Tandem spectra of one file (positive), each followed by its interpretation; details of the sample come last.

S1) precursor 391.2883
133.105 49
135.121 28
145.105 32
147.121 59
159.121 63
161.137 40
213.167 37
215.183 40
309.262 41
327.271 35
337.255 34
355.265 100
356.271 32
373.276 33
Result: Ion formula C24H39O4+; adduct and structure open. This scan alone may not settle the call. Some main peaks are unassigned, so the spectrum may be mixed. Retention time: 5.7 min.

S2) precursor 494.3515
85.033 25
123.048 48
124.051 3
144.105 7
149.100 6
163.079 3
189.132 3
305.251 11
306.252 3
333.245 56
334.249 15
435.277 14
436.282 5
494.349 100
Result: Tentative composition C28H48NO6+. This scan alone may not settle the call. Retention time: 5.7 min.

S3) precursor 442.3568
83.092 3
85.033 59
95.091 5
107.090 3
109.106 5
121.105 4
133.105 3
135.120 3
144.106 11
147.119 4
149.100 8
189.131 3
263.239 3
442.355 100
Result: Tentative composition C25H48NO5+. Retention time: 5.8 min.

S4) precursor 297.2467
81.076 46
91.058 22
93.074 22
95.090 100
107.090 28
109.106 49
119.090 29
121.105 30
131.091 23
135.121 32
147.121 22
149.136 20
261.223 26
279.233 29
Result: Tentative composition C18H33O3+. Some main peaks are unassigned, so the spectrum may be mixed. Retention time: 5.8 min.

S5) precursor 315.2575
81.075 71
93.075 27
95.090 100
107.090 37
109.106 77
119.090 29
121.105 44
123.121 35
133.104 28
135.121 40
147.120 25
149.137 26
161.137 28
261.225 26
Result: Likely formula C18H34O4 ([M+H]+, ion C18H35O4+). Some main peaks are unassigned, so the spectrum may be mixed. Retention time: 5.8 min.

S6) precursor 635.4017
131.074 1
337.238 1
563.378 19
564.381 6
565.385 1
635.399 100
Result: Ion formula C30H60NaO12+; adduct and structure open. Another ion of the same compound would help confirm this. Retention time: 5.8 min.

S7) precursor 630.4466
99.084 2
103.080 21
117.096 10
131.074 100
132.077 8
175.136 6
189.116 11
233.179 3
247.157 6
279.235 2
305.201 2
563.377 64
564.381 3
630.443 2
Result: Tentative composition C30H64NO12+. Estimated probability 0.57. Retention time: 5.9 min.
Peak assignments: 189.116 C12H15NO+• | 247.157 C12H23O5+ | 630.443 C30H64NO12+ precursor

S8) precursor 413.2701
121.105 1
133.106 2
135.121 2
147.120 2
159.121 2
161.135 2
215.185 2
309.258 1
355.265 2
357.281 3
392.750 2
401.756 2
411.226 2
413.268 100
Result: Ion formula C24H38NaO4+; adduct and structure open. This scan alone may not settle the call. Retention time: 5.9 min.

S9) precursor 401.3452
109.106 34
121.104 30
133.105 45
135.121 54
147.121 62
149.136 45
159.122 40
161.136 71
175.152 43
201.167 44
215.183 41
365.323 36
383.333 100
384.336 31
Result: Ion formula C27H45O2+; adduct and structure open. Some main peaks are unassigned, so the spectrum may be mixed. Retention time: 5.9 min.

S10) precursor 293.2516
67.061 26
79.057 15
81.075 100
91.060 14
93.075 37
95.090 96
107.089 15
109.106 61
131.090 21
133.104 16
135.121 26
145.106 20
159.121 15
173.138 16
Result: Likely formula C19H32O2 ([M+H]+, ion C19H33O2+). Some main peaks are unassigned, so the spectrum may be mixed. Retention time: 5.9 min.

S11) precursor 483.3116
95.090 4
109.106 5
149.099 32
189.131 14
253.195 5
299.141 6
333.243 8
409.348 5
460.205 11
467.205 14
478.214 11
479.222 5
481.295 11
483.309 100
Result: Not annotated. Retention time: 6.0 min.

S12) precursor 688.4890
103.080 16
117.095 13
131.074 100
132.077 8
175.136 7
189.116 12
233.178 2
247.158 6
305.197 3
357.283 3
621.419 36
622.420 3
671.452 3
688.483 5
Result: Ion formula C33H70NO13+; adduct and structure open. This scan alone may not settle the call. Estimated probability 0.92. Retention time: 6.1 min.
Peak assignments: 189.116 C12H15NO+• | 247.158 C12H23O5+ | 688.483 C33H70NO13+ precursor

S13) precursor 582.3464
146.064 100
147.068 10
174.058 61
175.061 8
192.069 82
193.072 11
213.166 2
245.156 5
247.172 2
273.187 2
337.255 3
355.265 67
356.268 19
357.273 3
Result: Ion formula C34H48NO7+; adduct and structure open. This scan alone may not settle the call. Some main peaks are unassigned, so the spectrum may be mixed. Retention time: 6.3 min.

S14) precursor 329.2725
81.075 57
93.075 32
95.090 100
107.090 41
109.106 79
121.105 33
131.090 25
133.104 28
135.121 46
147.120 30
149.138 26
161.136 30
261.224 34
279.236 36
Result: Ion formula C19H37O4+; adduct and structure open. Some main peaks are unassigned, so the spectrum may be mixed. Retention time: 6.6 min.

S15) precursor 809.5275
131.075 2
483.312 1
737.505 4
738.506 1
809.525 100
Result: Tentative composition C39H78NaO15+. Another ion of the same compound would help confirm this. Retention time: 6.7 min.

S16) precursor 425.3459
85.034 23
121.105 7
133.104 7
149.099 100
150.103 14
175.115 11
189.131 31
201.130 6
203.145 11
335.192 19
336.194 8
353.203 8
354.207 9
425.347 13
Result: Tentative composition C29H45O2+. Some main peaks are unassigned, so the spectrum may be mixed. Retention time: 6.7 min.

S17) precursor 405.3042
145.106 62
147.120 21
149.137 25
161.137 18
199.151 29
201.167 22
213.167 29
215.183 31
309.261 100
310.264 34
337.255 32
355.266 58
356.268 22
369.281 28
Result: Tentatively methyl (3alpha)-3-hydroxy-12-oxocholan-24-oate, COC(=O)CCC(C)C1CCC2C3CCC4CC(O)CCC4(C)C3CC(=O)C12C (C25H40O4, [M+H]+). Estimated probability 0.52. Retention time: 6.8 min.
Ranked candidates for C25H40O4 [M+H]+: methyl (3alpha)-3-hydroxy-12-oxocholan-24-oate, COC(=O)CCC(C)C1CCC2C3CCC4CC(O)CCC4(C)C3CC(=O)C12C 0.52 | COC1CCC2(C)C(CCC3C2CC(=O)C2(C)C(C(C)CCC(=O)O)CCC32)C1 0.09 | COC(=O)CCC(C)C1CCC2C3CCC4CCCCC4(C)C3C(O)C(=O)C12C 0.08 | COC(=O)CCC(C)C1CCC2C3C(=O)CC4CC(O)CCC4(C)C3CCC12C 0.04 | other 0.27
Peak assignments: 199.151 C15H19+ | 213.167 C16H21+ | 215.183 C16H23+ | 309.261 C23H33+ loss of C2H8O4 | 337.255 C24H33O+ loss of CH8O3 | 355.266 C24H35O2+ loss of CH6O2 | 369.281 C25H37O2+ loss of 2 H2O

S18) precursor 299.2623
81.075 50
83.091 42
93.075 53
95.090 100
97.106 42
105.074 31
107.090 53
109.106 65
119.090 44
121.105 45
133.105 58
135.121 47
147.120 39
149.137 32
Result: Ion formula C18H35O3+; adduct and structure open. This scan alone may not settle the call. Some main peaks are unassigned, so the spectrum may be mixed. Retention time: 6.8 min.

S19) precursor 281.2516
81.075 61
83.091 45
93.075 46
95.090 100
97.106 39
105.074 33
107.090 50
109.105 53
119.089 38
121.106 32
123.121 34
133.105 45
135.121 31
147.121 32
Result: Tentative composition C18H33O2+. This scan alone may not settle the call. Some main peaks are unassigned, so the spectrum may be mixed. Retention time: 6.8 min.

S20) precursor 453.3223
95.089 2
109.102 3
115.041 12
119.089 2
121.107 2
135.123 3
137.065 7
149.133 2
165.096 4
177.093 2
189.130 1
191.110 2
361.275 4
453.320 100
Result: Likely formula C24H46O6 ([M+Na]+, ion C24H46NaO6+). This scan alone may not settle the call. Estimated probability 0.86. Retention time: 6.9 min.
Peak assignments: 109.102 C8H13+ | 115.041 C5H7O3+ | 149.133 C11H17+ | 177.093 C11H13O2+ | 189.130 C13H17O+ | 453.320 C24H46NaO6+ precursor

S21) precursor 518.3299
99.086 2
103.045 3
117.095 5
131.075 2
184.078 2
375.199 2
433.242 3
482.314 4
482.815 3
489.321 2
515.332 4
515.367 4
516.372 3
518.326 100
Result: Tentative composition C26H49NO7P+. This scan alone may not settle the call. Retention time: 7.2 min.

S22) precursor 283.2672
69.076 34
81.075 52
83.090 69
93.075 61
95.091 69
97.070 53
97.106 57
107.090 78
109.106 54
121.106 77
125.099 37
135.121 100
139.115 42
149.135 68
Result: Tentative composition C18H35O2+. This scan alone may not settle the call. Some main peaks are unassigned, so the spectrum may be mixed. Retention time: 7.3 min.

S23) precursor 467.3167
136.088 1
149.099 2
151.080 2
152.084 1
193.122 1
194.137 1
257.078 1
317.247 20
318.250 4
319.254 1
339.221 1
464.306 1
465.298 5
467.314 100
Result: Tentative composition C28H44NaO4+. This scan alone may not settle the call. Estimated probability 0.82. Retention time: 7.3 min.
Peak assignments: 149.099 C10H13O+ | 193.122 C10H18NaO2+ | 317.247 C19H34NaO2+ | 467.314 C28H44NaO4+ precursor

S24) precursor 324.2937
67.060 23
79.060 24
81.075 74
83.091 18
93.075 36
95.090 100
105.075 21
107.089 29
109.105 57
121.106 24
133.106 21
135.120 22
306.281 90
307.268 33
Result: Tentative composition C20H38NO2+. This scan alone may not settle the call. Some main peaks are unassigned, so the spectrum may be mixed. Retention time: 7.3 min.

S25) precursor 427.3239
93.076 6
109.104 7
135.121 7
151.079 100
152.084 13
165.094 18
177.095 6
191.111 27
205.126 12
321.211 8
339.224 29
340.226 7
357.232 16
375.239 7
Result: Tentative composition C28H43O3+. Some main peaks are unassigned, so the spectrum may be mixed. Retention time: 7.3 min.

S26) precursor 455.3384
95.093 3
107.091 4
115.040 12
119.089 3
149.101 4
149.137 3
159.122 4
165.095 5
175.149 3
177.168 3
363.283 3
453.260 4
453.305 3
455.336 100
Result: Tentative composition C24H48NaO6+. This scan alone may not settle the call. Retention time: 7.4 min.

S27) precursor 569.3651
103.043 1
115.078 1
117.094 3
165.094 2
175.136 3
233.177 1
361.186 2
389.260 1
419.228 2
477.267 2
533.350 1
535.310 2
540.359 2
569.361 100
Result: Not annotated. Retention time: 7.4 min.

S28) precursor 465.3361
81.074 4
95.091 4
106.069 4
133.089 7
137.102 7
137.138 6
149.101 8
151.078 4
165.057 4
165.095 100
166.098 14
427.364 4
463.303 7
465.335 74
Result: Tentative composition C29H46NaO3+. Another ion of the same compound would help confirm this. Some main peaks are unassigned, so the spectrum may be mixed. Retention time: 7.5 min.

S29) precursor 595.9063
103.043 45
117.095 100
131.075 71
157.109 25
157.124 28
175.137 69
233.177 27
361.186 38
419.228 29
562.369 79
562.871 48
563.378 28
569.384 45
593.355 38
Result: Unknown. Retention time: 7.6 min.

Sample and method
Organism or sample type: Mus musculus
Instrument: impact
Method: LC-MS C18 positive ESI, maXis Impact
Treatment: uninfected control
Extract: 50% methanol
Latitude and longitude as deposited: 32.84 N, 117.26 W
Infection phase: post
Time: day 21 post-infection
Health: healthy
Material: feces
